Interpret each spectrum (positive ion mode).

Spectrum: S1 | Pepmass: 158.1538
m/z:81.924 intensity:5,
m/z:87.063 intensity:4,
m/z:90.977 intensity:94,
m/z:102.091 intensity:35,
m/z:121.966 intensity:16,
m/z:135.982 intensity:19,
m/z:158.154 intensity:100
C9H20NO+; most likely C9H19NO as [M+H]+. No structure assigned. Retention time: 994 s.

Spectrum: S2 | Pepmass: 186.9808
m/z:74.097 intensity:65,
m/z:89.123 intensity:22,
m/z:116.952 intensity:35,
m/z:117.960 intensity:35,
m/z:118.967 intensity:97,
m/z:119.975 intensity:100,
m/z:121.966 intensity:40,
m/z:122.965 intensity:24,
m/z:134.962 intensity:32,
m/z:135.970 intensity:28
Reads as inorganic or metal-containing ion. Retention time: 998 s.

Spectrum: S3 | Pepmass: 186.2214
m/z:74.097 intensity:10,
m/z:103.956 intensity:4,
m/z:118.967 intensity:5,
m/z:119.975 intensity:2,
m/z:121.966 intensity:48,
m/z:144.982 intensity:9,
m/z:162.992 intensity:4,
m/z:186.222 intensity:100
Ion formula probably C12H28N+. Retention time: 1003 s.

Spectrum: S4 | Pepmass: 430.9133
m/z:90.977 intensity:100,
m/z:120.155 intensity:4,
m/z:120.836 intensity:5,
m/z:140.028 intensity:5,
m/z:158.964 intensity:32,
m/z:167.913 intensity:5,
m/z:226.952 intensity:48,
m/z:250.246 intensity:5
Likely salt cluster ion: C6H6O12Na7+. Retention time: 1003 s.

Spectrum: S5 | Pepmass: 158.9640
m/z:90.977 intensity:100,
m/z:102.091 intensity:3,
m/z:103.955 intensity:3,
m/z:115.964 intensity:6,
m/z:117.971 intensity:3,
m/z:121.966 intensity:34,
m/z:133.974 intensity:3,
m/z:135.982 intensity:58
Reads as inorganic or metal-containing ion. Retention time: 1013 s.

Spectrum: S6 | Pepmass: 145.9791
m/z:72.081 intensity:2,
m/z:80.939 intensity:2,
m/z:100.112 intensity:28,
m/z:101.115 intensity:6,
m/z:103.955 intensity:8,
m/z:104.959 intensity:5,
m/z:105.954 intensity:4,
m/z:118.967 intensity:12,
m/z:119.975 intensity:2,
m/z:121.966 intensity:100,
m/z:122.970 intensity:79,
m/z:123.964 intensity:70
Reads as inorganic or metal-containing ion. Retention time: 1014 s.

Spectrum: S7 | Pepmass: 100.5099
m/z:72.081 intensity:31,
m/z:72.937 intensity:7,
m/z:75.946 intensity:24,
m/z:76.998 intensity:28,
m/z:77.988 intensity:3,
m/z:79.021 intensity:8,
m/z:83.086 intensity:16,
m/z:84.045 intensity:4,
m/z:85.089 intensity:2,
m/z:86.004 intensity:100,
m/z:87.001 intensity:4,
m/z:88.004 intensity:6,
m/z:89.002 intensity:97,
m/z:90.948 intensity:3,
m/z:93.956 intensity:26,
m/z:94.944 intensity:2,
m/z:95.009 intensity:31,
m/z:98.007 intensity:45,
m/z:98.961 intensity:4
No confident formula. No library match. Retention time: 1015 s.

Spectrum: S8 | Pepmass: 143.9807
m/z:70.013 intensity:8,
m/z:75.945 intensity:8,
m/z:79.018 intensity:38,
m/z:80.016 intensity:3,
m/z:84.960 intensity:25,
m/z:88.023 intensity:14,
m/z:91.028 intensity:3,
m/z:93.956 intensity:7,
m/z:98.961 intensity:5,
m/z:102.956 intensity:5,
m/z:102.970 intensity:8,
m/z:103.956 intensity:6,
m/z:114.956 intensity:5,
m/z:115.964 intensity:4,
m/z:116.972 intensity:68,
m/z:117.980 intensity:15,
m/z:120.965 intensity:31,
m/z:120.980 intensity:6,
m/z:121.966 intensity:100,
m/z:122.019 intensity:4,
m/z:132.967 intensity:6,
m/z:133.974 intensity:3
Reads as inorganic or metal-containing ion. Retention time: 1016 s.

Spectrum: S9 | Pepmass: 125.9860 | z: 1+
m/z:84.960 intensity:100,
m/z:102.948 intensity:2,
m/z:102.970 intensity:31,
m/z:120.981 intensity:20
Likely calcium adduct ion: CaC3H4NO2+. Retention time: 1017 s.

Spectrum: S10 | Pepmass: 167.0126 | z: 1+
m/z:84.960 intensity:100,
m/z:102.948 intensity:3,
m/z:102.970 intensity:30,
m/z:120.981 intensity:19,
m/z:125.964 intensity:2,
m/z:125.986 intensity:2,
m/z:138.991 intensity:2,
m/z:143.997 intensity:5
Reads as inorganic or metal-containing ion. Retention time: 1019 s.

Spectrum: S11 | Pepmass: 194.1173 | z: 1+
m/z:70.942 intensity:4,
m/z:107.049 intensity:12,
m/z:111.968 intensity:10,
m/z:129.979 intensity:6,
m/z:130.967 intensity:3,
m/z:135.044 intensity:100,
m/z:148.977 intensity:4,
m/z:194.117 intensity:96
The ion is C11H16NO2+. This scan alone may not settle the call. Retention time: 1020 s.
Assigned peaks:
107.049 = C7H7O+ (loss of C4H9NO)
135.044 = C8H7O2+ (loss of C3H9N)
194.117 = C11H16NO2+ precursor
Candidates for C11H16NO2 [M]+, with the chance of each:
(4-carboxyphenyl)methyl-trimethylazanium, C[N+](C)(C)Cc1ccc(C(=O)O)cc1 (0.19)
something else (0.81)

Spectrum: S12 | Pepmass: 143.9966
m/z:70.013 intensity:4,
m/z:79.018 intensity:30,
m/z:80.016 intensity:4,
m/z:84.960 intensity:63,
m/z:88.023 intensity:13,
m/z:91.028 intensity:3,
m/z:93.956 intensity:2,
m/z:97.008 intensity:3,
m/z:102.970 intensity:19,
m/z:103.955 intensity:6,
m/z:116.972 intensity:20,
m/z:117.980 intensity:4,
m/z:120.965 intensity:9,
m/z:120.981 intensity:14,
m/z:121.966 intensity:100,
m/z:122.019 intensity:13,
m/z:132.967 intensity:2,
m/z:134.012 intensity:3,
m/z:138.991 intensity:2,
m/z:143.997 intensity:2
Reads as inorganic or metal-containing ion. This scan alone may not settle the call. Retention time: 1029 s.

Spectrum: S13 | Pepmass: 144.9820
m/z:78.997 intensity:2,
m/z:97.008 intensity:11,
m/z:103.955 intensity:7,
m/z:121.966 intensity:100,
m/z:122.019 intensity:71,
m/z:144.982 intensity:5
Reads as inorganic or metal-containing ion. Retention time: 1034 s.

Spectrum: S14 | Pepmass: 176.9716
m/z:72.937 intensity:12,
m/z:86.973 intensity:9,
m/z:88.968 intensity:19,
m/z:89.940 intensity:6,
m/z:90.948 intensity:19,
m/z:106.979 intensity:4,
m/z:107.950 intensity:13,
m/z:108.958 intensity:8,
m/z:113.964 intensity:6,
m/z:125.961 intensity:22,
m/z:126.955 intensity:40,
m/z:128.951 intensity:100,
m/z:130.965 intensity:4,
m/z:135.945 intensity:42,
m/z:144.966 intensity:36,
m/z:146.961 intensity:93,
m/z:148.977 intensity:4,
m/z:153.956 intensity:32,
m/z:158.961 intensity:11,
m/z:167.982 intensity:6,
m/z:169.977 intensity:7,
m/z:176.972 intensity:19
Reads as inorganic or metal-containing ion. Retention time: 1038 s.

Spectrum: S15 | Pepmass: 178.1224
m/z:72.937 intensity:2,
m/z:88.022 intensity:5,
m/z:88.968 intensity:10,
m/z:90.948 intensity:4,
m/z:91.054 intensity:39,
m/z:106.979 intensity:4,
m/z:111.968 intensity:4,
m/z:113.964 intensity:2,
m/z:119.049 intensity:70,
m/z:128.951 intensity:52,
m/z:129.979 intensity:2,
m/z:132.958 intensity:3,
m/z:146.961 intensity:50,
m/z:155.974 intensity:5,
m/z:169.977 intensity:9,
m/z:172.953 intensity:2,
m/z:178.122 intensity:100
The ion is C11H16NO+. Retention time: 1051 s.

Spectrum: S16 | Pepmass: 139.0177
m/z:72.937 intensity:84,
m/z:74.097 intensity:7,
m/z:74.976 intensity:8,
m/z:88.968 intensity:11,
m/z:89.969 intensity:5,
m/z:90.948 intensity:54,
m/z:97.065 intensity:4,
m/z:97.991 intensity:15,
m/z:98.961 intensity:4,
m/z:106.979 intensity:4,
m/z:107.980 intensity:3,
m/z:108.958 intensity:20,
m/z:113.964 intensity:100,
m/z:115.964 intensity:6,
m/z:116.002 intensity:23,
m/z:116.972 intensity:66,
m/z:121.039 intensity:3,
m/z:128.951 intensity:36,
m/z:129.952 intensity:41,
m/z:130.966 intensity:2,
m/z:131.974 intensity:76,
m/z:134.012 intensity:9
Reads as inorganic or metal-containing ion. Retention time: 1052 s.

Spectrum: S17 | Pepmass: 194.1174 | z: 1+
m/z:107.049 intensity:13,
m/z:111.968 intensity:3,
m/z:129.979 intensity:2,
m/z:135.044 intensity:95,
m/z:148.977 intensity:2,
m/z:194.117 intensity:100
C11H16NO2+; most likely C11H16NO2 as [M]+. No structure assigned. Retention time: 1054 s.
Assigned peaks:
107.049 = C7H7O+ (loss of C4H9NO)
135.044 = C8H7O2+ (loss of C3H9N)
194.117 = C11H16NO2+ precursor
Candidates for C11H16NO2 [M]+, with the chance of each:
(4-carboxyphenyl)methyl-trimethylazanium, C[N+](C)(C)Cc1ccc(C(=O)O)cc1 (0.57)
(3-carboxyphenyl)methyl-trimethylazanium, C[N+](C)(C)Cc1cccc(C(=O)O)c1 (0.06)
something else (0.37)

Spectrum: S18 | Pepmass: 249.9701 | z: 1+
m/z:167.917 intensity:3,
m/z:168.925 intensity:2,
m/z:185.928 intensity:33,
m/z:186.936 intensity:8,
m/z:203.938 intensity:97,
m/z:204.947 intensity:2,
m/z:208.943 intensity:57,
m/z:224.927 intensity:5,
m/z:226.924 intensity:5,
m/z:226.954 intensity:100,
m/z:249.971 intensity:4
Reads as inorganic or metal-containing ion. Retention time: 1054 s.

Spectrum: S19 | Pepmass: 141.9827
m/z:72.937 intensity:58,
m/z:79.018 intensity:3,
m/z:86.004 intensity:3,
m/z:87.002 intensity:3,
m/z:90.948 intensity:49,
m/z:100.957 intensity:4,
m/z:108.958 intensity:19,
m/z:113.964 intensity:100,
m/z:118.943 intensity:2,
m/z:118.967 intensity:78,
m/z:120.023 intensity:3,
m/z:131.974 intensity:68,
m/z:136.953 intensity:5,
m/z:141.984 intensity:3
Reads as inorganic or metal-containing ion. Retention time: 1070 s.

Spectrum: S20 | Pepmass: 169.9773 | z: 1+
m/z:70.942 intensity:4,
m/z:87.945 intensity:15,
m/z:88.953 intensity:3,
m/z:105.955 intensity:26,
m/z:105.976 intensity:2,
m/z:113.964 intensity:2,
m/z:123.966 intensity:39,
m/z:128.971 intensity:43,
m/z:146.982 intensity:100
Reads as inorganic or metal-containing ion. Retention time: 1074 s.

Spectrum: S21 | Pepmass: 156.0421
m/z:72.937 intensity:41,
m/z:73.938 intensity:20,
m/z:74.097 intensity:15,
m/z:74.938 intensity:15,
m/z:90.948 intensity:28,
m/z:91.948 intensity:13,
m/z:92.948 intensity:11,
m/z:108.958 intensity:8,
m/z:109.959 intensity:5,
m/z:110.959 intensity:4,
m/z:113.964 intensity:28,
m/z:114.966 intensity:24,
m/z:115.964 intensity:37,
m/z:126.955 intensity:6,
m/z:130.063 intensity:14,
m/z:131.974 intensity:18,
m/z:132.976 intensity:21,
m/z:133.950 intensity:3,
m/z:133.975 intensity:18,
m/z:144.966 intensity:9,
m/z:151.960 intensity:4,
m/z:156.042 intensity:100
Reads as inorganic or metal-containing ion. This scan alone may not settle the call. Retention time: 1075 s.

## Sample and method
MS platform: Q Exactive
Study design: Validation of annotations of leucinostatins and streptomycins in culture extracts of a fungal symbiont (Penicillium/Ampelomyces). Authentic compounds were co-injected with the extract, with blank injections between samples.
Material: leucinostatin A and B authentic standard
Run type: standard
Project: Fungal symbiont annotation validation
